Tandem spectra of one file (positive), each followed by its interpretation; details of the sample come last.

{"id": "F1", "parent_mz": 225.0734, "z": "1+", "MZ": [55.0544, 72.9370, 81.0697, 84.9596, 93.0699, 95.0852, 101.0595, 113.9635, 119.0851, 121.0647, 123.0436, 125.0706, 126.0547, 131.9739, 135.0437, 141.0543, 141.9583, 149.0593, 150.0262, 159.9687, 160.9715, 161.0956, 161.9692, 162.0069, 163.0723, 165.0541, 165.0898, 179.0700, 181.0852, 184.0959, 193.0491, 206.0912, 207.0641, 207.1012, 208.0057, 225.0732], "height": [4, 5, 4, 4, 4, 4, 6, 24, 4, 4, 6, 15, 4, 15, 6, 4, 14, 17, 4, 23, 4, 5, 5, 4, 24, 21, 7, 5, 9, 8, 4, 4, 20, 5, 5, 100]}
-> Ion formula probably C9H14NaO5+. Eluted at 140 s.

{"id": "F2", "parent_mz": 125.0231, "z": "1+", "MZ": [51.0232, 53.0388, 55.0180, 55.0544, 67.0542, 69.0334, 69.0698, 79.0177, 79.0540, 80.0210, 80.0493, 81.0332, 81.0696, 82.0649, 83.0489, 84.9595, 95.0491, 96.0441, 97.0282, 97.0645, 98.0318, 98.0596, 102.9701, 107.0487, 107.0852, 108.0440, 120.9805, 125.0230], "height": [5, 4, 3, 5, 2, 26, 3, 96, 13, 4, 4, 3, 5, 3, 12, 17, 2, 6, 75, 12, 3, 3, 4, 4, 3, 2, 2, 100], "assignment": ["C4H3+ loss of C2H2O3", "C4H5+ loss of C2O3", "", "", "", "C4H5O+ loss of C2O2", "", "C5H3O+ loss of CH2O2", "", "", "", "", "", "", "", "", "", "", "C5H5O2+ loss of CO", "", "", "", "", "", "", "", "", "C6H5O3+ (precursor)"]}
-> C6H5O3+; most likely C6H4O3 as [M+H]+. No structure assigned. Estimated probability 0.76. Eluted at 140 s.
Candidates for C6H4O3 [M+H]+, with the chance of each: 2,5-Furandicarboxaldehyde, O=Cc1ccc(C=O)o1 0.09; 6-oxopyran-3-carbaldehyde, O=Cc1ccc(=O)oc1 0.04; 2-(5-oxofuran-2-ylidene)acetaldehyde, O=CC=C1C=CC(=O)O1 0.04; 7,8-dioxabicyclo[4.2.0]octa-1,3,5-trien-2-ol, Oc1cccc2ooc12 0.03; other 0.80

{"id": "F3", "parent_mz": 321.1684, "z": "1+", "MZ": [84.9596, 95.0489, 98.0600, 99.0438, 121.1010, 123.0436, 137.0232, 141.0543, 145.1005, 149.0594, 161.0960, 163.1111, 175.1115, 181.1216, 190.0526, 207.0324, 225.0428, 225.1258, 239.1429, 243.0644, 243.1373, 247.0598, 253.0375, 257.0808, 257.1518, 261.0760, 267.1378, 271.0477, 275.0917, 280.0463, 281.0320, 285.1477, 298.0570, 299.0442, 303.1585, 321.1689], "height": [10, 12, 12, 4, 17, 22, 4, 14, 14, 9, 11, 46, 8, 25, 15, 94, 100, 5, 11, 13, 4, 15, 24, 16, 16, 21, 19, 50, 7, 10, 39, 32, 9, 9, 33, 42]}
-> The ion is C18H25O5+. A better scan would help confirm this. Much of the strong signal is not assigned to this ion. Eluted at 138 s.

{"id": "F4", "parent_mz": 164.0706, "z": "1+", "MZ": [55.0293, 67.0542, 69.0333, 79.0541, 81.0697, 91.0540, 93.0696, 94.0648, 95.0489, 95.0852, 100.0240, 105.0697, 107.0490, 107.0851, 109.0642, 117.0695, 118.0346, 119.0490, 119.0853, 121.0645, 121.1008, 122.0597, 123.0435, 123.0547, 123.0801, 135.0802, 136.0753, 137.0595, 137.0959, 140.0292, 145.0641, 146.0592, 147.0434, 147.0548, 147.0801, 164.0699], "height": [5, 6, 5, 10, 8, 11, 8, 6, 6, 5, 8, 11, 6, 7, 4, 7, 4, 4, 19, 6, 6, 8, 12, 5, 4, 6, 9, 7, 9, 15, 6, 7, 16, 7, 13, 100], "assignment": ["", "C5H7+ loss of C4H3NO2", "C4H5O+ loss of C5H5NO", "C6H7+ loss of C3H3NO2", "C6H9+ loss of C3HNO2", "C7H7+ loss of C2H3NO2", "C7H9+ loss of C2HNO2", "C6H8N+ loss of C3H2O2", "C6H7O+ loss of C3H3NO", "", "", "C8H9+ loss of CHNO2", "C7H7O+ loss of C2H3NO", "", "C7H9O+ loss of C2HNO", "", "", "C8H7O+ loss of CH3NO", "", "C8H9O+ loss of HNCO", "", "C7H8NO+ loss of C2H2O", "C7H7O2+ loss of C2H3N", "", "", "", "C8H10NO+ loss of CO", "C8H9O2+ loss of HCN", "", "", "", "C9H8NO+ loss of H2O", "C9H7O2+ loss of NH3", "", "", "C9H10NO2+ (precursor)"]}
-> Ion formula probably C9H10NO2+. Estimated probability 0.78. Eluted at 139 s.

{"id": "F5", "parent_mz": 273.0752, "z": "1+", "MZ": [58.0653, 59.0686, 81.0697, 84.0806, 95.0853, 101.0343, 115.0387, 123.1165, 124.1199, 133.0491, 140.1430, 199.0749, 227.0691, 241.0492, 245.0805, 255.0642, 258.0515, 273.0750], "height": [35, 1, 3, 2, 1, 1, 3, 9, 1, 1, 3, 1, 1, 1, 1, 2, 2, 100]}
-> Ion formula probably C15H13O5+. Eluted at 143 s.

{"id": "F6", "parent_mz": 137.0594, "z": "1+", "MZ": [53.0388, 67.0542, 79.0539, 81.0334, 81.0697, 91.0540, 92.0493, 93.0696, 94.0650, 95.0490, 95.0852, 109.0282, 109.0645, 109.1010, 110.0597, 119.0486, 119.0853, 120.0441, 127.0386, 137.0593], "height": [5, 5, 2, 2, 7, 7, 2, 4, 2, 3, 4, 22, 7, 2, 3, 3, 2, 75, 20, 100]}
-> The ion is C8H9O2+. Eluted at 144 s.

{"id": "F7", "parent_mz": 275.1457, "z": "1+", "MZ": [86.0962, 128.1064, 151.0723, 163.0722, 165.0879, 177.0877, 181.0826, 195.0984, 201.0902, 211.0754, 213.1088, 225.1087, 229.0852, 239.0700, 239.1240, 257.0802, 258.0838], "height": [2, 2, 100, 30, 33, 3, 9, 41, 3, 3, 15, 8, 6, 4, 4, 26, 3], "assignment": ["", "", "", "C6H7N6+", "C6H9N6+", "", "C6H9N6O+ loss of C3H10O3", "C7H11N6O+ loss of C2H8O3", "", "", "C7H13N6O2+ loss of C2H6O2", "C8H13N6O2+ loss of CH6O2", "", "", "", "", ""]}
-> Ion formula probably C9H19N6O4+. Estimated probability 0.61. Eluted at 143 s.
Candidates for C9H18N6O4 [M+H]+, with the chance of each: COCN(CO)c1nc(N)nc(N(CO)COC)n1 (in silico) 0.09; COCN(COC)c1nc(N)nc(N(CO)CO)n1 0.07; COCNc1nc(NCOC)nc(N(CO)CO)n1 0.04; other 0.80

{"id": "F8", "parent_mz": 202.0705, "z": "1+", "MZ": [57.0700, 62.0602, 67.0542, 71.0491, 72.0806, 79.0540, 81.0697, 83.0489, 85.0283, 91.0537, 93.0697, 95.0853, 97.0646, 102.0547, 102.0910, 109.0647, 109.1009, 111.0801, 118.0861, 119.0853, 120.0886, 121.1009, 123.0801, 125.0230, 125.0593, 137.0958, 138.0994, 142.0861, 143.0699, 147.0801, 155.1062, 156.1099, 159.0924, 165.0906, 166.0946, 183.1011], "height": [9, 9, 10, 7, 6, 15, 12, 46, 6, 6, 16, 13, 18, 9, 16, 6, 26, 9, 7, 27, 6, 9, 10, 80, 51, 44, 7, 6, 95, 11, 100, 17, 11, 36, 7, 20], "assignment": ["C4H9+", "", "C5H7+", "C4H7O+", "", "C6H7+", "C6H9+", "C5H7O+", "C4H5O2+", "C7H7+", "C7H9+", "C7H11+", "C6H9O+", "", "", "C7H9O+ loss of CH3NO4", "", "C7H11O+ loss of CHNO4", "", "", "", "", "", "C6H5O3+ loss of C2H7NO2", "C7H9O2+ loss of CH3NO3", "", "", "", "C7H11O3+ loss of CHNO2", "", "", "", "", "", "", ""]}
-> Ion formula probably C8H12NO5+. Estimated probability 0.59. Eluted at 142 s.

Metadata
Sample origin: Alternaria
Instrument: Q Exactive
Study design: Nearly 200 Alternaria isolates from a citizen-science soil collection were cultured in duplicate on Cheerios solid medium and extracted with ethyl acetate. LC-MS/MS profiling was used to assess chemical feature and scaffold diversity across ITS-based clades.
Extract: ethyl acetate
Time: 3 weeks
Method: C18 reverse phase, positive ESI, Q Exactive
Material: fungal culture extract
Study: Chemical and Genetic Fungal Diversity
Tags: LCMS, ALTERNARIA
